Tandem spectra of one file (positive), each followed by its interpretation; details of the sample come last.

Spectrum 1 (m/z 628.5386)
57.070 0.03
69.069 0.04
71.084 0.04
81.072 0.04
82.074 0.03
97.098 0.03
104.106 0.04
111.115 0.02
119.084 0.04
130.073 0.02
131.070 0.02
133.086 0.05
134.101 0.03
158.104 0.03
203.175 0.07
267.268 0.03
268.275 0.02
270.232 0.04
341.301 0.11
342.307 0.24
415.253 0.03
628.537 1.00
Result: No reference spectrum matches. No confident formula. Low-mass fragments fit 104.106 C5H14NO+, 71.084 C5H11+, 69.069 C5H9+, 57.070 C4H9+. RT = 18.6 min

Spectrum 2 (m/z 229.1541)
55.020 0.03
58.065 0.11 C3H8N+
60.081 0.18 C3H10N+ protonated trimethylamine
70.065 0.42 C4H8N+ pyrrolinium (proline/pyrrolidine immonium)
96.084 0.02
98.097 0.03 C6H12N+
114.054 0.06 C5H8NO2+
114.086 0.03
124.076 0.11 C7H10NO+
126.091 0.02
142.086 0.56 C7H12NO2+
170.082 0.05 C8H12NO3+
229.154 1.00 C11H21N2O3+ (precursor)
Result: [M]+ of C11H21N2O3, probably Tmap, CC(C(=O)N1CCCC1C(=O)[O-])[N+](C)(C)C. Class: Carboxylic acids and derivatives. RT = 18.6 min.
Possible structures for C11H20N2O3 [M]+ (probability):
  Tmap, CC(C(=O)N1CCCC1C(=O)[O-])[N+](C)(C)C 70%
  something else 30%

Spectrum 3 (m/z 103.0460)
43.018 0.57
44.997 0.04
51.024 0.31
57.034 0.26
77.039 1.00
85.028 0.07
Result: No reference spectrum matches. No confident formula. RT = 18.7 min

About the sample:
Species: Homo sapiens
Acquired on: 6545 Q-TOF LC/MS
Study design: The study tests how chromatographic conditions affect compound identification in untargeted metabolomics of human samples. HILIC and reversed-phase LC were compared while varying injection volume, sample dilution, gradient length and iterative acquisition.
Dose: 20 uL injection
Dataset: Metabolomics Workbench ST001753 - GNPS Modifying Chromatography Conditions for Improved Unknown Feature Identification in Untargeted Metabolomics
Keywords: GNPS
MassIVE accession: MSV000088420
